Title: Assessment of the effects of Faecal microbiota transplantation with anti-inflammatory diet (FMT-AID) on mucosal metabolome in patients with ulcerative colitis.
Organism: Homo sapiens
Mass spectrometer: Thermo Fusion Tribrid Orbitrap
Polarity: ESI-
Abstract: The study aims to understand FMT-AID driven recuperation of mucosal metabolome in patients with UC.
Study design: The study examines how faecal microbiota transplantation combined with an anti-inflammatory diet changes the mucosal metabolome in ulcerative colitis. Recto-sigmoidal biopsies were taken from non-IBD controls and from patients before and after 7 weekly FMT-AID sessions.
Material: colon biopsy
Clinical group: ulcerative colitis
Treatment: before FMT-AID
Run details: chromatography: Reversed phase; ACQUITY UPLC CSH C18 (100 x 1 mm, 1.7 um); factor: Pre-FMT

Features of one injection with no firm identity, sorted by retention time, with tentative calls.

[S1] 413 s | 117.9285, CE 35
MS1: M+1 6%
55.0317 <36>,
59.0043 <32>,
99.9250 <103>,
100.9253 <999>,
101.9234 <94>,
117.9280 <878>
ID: Reads as inorganic or metal-containing ion. This scan alone may not settle the call. Estimated probability 0.78.

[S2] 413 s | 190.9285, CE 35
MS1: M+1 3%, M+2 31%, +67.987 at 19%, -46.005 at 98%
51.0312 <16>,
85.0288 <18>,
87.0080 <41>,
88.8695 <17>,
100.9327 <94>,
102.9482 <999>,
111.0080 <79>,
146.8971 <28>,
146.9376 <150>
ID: Reads as inorganic or metal-containing ion. Estimated probability 0.80.

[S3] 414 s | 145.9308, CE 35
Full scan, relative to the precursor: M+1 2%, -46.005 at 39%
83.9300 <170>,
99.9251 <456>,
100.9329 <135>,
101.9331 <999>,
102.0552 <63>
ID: Reads as inorganic or metal-containing ion. Estimated probability 0.80.

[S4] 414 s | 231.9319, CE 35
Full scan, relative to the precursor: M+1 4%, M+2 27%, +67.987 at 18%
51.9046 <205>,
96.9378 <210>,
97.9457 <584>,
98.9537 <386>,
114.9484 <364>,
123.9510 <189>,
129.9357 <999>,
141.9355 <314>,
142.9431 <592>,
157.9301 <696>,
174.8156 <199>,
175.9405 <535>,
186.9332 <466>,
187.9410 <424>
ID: Reads as inorganic or metal-containing ion. Estimated probability 0.80.

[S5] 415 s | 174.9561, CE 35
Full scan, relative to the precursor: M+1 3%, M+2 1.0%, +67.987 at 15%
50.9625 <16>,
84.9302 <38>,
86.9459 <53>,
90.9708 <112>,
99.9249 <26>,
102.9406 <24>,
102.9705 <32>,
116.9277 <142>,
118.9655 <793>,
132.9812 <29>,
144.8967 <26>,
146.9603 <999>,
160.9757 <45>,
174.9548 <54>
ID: Likely calcium adduct ion: CaC3H3O6-. Estimated probability 0.89.

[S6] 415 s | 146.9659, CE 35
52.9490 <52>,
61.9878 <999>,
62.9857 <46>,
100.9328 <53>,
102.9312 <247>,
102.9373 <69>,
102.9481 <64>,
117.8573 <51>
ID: Reads as inorganic or metal-containing ion. This scan alone may not settle the call. Estimated probability 0.78.

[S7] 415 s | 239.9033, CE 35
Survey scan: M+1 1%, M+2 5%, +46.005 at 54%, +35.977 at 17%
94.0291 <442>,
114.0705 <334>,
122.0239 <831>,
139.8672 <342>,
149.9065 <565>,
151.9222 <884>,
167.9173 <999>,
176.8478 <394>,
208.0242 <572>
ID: Reads as inorganic or metal-containing ion. This scan alone may not settle the call. Estimated probability 0.78.

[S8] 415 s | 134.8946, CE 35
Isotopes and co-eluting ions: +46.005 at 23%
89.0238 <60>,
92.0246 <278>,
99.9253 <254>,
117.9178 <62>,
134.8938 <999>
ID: Reads as inorganic or metal-containing ion. This scan alone may not settle the call. Estimated probability 0.78.

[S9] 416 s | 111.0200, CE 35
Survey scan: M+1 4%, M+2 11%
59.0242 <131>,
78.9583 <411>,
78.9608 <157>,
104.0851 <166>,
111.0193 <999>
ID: Best ion formula, uncertain: C4H3N2O2-.

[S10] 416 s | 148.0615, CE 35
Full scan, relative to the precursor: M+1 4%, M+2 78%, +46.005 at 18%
70.0292 <890> = C3H4NO- (loss of C2H6O3),
105.9202 <209>,
120.0659 <999> = C4H10NO3- (loss of CO),
148.0607 <296> = C5H10NO4- precursor
ID: Best ion formula, uncertain: C5H10NO4-. Estimated probability 0.88.

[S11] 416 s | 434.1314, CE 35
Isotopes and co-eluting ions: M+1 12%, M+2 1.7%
59.9174 <13>,
87.0082 <999> = C3H3O3-,
98.0604 <88> = C5H8NO-,
126.0555 <15>,
153.0903 <13>,
170.0450 <116> = C7H8NO4-,
174.9550 <18>,
193.9965 <13>,
257.2168 <14>,
290.7505 <14>,
311.0893 <12>
ID: Best ion formula, uncertain: C17H24NO12-. Estimated probability 0.72.
Chance of each structure for C17H25NO12 [M-H]-: CC(=O)NC1C(O)CC(O)(C(=O)O)OC1C(OC(C)=O)C(COC(C)=O)OC(C)=O 0.33; something else 0.67

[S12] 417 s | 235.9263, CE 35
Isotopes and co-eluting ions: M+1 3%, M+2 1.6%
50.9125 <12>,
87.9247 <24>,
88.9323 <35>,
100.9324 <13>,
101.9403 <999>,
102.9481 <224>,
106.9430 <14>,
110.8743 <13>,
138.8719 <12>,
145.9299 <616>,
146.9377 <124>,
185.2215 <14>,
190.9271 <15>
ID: Reads as inorganic or metal-containing ion. Estimated probability 0.80.

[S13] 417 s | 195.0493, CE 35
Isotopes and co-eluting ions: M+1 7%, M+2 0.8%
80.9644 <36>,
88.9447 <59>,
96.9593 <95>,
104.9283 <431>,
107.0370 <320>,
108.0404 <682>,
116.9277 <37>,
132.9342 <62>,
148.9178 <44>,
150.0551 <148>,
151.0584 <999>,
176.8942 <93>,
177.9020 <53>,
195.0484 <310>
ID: Ion formula C9H8NO4-; adduct and structure open. What was isolated is the M+1 isotope of that ion.

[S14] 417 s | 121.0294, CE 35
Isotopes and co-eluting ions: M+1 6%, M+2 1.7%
59.9632 <27>,
92.0261 <236> = C6H4O-•,
93.0340 <42> = C6H5O- (loss of CO),
121.0287 <999> = C7H5O2- precursor
ID: Likely formula C7H6O2 ([M-H]-, ion C7H5O2-). Estimated probability 0.81.
Chance of each structure for C7H6O2 [M-H]-: 4-hydroxybenzaldehyde, O=Cc1ccc(O)cc1 0.38; 2-Hydroxybenzaldehyde, O=Cc1ccccc1O 0.18; 3-Hydroxybenzaldehyde, O=Cc1cccc(O)c1 0.09; something else 0.35

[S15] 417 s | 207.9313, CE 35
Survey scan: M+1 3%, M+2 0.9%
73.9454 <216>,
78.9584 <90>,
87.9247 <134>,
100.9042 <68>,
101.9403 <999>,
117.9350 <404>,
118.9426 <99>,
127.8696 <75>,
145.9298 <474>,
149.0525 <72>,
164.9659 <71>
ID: Reads as inorganic or metal-containing ion. This scan alone may not settle the call. Estimated probability 0.78.

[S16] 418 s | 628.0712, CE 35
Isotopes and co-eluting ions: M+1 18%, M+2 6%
78.9585 <576> = O3P-,
96.9690 <427> = H2O4P-,
110.0352 <71> = C4H4N3O-,
111.0193 <607> = C4H3N2O2-,
158.9244 <87>,
174.9792 <67> = C5H4O5P-,
192.9899 <128> = C5H6O6P-,
211.0003 <514> = C5H8O7P-,
272.9562 <67>,
304.0331 <71>,
322.0432 <194>,
517.0247 <71> = C14H19N2O15P2-,
530.0902 <196> = C18H21N5O12P- (loss of H3PO4),
628.0663 <999> = C18H24N5O16P2- precursor
ID: Likely formula C18H25N5O16P2 ([M-H]-, ion C18H24N5O16P2-). Class: Pyrimidine nucleotides. Estimated probability 0.98.
Chance of each structure for C18H25N5O16P2 [M-H]-: Nc1ccn(C2OC(COP(=O)(O)O)C(OP(=O)(O)OCC3OC(n4ccc(=O)[nH]c4=O)C(O)C3O)C2O)c(=O)n1 0.27; Nc1ccn(C2OC(COP(=O)(O)OC3C(COP(=O)(O)O)OC(n4ccc(=O)[nH]c4=O)C3O)C(O)C2O)c(=O)n1 0.19; something else 0.54

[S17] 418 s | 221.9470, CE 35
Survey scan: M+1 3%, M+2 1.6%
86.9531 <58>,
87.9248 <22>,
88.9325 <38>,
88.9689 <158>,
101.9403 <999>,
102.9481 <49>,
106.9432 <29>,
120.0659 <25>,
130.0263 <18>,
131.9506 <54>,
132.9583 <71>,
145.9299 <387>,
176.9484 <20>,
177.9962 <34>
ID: Reads as inorganic or metal-containing ion. Estimated probability 0.80.

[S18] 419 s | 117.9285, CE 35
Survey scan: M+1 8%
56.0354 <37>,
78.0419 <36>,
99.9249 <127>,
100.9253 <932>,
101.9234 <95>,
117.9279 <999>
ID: Reads as inorganic or metal-containing ion. This scan alone may not settle the call. Estimated probability 0.78.

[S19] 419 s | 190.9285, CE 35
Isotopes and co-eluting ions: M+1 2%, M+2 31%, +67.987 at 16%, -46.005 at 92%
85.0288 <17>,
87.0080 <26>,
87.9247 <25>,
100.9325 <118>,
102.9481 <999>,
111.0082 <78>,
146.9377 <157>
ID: Reads as inorganic or metal-containing ion. Estimated probability 0.80.

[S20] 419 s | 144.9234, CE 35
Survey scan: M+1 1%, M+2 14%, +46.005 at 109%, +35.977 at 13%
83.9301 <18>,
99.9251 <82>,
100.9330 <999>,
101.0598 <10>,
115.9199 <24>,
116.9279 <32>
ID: Reads as inorganic or metal-containing ion. Estimated probability 0.80.

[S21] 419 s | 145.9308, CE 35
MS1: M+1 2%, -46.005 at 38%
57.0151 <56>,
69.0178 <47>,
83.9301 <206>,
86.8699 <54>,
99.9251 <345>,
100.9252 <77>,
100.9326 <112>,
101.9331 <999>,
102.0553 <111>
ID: Reads as inorganic or metal-containing ion. Estimated probability 0.80.

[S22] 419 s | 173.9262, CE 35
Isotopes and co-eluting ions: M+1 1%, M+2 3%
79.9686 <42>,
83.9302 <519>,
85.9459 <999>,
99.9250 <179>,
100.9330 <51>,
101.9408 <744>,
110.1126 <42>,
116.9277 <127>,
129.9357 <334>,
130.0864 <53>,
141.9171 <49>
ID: Reads as inorganic or metal-containing ion. Estimated probability 0.80.

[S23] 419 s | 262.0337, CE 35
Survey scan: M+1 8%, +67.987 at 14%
83.9302 <46>,
99.9252 <78>,
107.0370 <270> = C6H5NO-•,
108.0449 <35>,
110.1002 <23>,
117.9353 <34>,
150.0551 <793> = C8H8NO2- from *c1cc(NC(C)=O)ccc1O,
155.8842 <26>,
173.8702 <110>,
194.0448 <999> = C9H8NO4- (loss of CHNaO2)
ID: [M-H+HCOONa]- of C9H9NO4, probably N-Acetyl Mesalazine, CC(=O)Nc1ccc(O)c(C(=O)O)c1. Class: Benzene and substituted derivatives. This ion alone may not settle the call. Estimated probability 0.89.

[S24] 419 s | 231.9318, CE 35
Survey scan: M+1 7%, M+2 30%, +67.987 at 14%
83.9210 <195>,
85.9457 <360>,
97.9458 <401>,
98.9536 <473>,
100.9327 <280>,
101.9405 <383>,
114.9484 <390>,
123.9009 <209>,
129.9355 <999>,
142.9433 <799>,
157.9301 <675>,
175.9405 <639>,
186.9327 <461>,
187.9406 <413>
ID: Reads as inorganic or metal-containing ion. Estimated probability 0.80.

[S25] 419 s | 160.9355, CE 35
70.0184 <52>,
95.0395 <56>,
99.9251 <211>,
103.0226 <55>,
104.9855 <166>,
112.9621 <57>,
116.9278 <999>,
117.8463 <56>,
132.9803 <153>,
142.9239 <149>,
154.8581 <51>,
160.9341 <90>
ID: Reads as inorganic or metal-containing ion. Estimated probability 0.80.

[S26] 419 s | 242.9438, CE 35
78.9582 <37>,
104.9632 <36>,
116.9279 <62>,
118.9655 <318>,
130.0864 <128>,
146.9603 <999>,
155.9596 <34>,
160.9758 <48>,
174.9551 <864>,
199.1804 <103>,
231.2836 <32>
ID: Reads as inorganic or metal-containing ion. This scan alone may not settle the call. Estimated probability 0.78. The spectrum may be mixed.

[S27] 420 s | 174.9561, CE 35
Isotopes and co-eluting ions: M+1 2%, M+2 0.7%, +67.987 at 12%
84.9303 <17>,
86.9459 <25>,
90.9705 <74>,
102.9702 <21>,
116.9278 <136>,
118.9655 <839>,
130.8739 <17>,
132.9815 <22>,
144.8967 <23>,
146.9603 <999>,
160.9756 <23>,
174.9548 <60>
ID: Likely calcium adduct ion: CaC3H3O6-. Estimated probability 0.89.

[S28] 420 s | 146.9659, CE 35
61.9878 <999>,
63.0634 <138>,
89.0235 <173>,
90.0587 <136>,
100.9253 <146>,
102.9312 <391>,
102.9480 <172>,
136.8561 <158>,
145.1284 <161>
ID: Reads as inorganic or metal-containing ion. This scan alone may not settle the call. Estimated probability 0.78. The spectrum may be mixed.

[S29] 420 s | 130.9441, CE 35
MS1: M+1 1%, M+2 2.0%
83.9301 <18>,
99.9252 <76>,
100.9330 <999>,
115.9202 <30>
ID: Reads as inorganic or metal-containing ion. Estimated probability 0.80.
